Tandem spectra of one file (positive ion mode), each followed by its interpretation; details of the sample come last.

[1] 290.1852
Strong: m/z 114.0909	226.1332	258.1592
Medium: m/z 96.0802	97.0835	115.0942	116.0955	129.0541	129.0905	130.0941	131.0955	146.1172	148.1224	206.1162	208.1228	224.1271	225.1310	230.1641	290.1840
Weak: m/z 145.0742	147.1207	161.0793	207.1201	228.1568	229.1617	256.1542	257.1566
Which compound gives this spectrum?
Losses from the precursor: CH4O to 258.1592, C2H4O2 to 230.1641. Fragments with one fitting formula: 129.0905 C7H13O2+, 114.0909 C6H12NO+, 96.0802 C6H10N+. Ranked ion formulas (unconfirmed): C16H24N3O2+ (score 0.10, explains 50%). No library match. RT 328 s.

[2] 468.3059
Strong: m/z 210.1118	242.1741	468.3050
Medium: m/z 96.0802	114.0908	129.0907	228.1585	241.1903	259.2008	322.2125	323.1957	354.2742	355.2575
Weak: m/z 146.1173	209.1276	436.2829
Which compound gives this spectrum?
Likely formula C24H41N3O6 ([M+H]+, ion C24H42N3O6+). Likely class: Carboxylic acids and derivatives. RT 331 s.
Possible structures for C24H41N3O6 [M+H]+ (probability): COC(=O)CCCCCNC(=O)CCCCCNC(=O)CCCCCN1C(=O)CC(C)C1=O (in silico): 0.14; not listed: 0.86

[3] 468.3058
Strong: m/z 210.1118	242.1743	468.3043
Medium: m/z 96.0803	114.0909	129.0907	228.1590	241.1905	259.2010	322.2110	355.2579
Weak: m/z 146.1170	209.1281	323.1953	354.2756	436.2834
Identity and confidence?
Likely formula C24H41N3O6 ([M+H]+, ion C24H42N3O6+). Likely class: Carboxylic acids and derivatives. RT 332 s.
Possible structures for C24H41N3O6 [M+H]+ (probability): COC(=O)CCCCCNC(=O)CCCCCNC(=O)CCCCCN1C(=O)CC(C)C1=O (in silico): 0.14; not listed: 0.86

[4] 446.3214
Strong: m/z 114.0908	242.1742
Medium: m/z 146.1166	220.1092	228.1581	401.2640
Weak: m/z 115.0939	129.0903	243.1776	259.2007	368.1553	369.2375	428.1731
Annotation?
Losses from the precursor: C2H7N to 401.2640. Peaks explained: 401.2640 C20H37N2O6+, 369.2375 C19H33N2O5+, 242.1742 C13H24NO3+, 228.1581 C12H22NO3+, 146.1166 C7H16NO2+, 114.0908 C6H12NO+. Tentative composition C22H44N3O6+. RT 339 s.

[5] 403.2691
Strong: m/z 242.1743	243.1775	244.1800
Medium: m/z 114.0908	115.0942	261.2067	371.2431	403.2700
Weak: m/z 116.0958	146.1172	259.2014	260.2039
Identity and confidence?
Losses from the precursor: CH4O to 371.2431. Fragments with one fitting formula: 146.1172 C7H16NO2+, 114.0908 C6H12NO+. Formula: undetermined. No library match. RT 340 s.

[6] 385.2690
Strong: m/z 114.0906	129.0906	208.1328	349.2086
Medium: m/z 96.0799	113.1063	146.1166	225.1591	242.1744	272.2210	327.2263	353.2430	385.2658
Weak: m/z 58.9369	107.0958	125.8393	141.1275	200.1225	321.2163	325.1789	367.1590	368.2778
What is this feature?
Losses from the precursor: CH4O to 353.2430. Likely formula C20H36N2O5 ([M+H]+, ion C20H37N2O5+). RT 343 s.

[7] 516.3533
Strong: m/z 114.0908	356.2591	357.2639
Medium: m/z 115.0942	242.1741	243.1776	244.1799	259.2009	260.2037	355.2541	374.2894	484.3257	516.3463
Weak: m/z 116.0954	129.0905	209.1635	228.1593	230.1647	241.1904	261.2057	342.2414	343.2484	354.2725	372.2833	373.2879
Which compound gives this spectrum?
Losses from the precursor: CH4O to 484.3257. Fragments with one fitting formula: 114.0908 C6H12NO+. Formula: undetermined. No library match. RT 345 s.

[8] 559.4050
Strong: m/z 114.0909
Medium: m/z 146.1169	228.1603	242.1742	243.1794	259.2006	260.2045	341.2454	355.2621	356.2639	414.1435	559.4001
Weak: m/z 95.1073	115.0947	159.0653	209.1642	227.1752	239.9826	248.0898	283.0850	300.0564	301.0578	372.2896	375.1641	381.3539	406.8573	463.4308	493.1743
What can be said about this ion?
Fragments with one fitting formula: 146.1169 C7H16NO2+, 114.0909 C6H12NO+. Formula: undetermined. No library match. RT 347 s.

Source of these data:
Source given for the study: environmental samples
Instrument: Q Exactive
Sample: material: deep seawater dissolved organic matter; setting: GOSHIP cruise, Pacific, deep water (>500 m)
Study: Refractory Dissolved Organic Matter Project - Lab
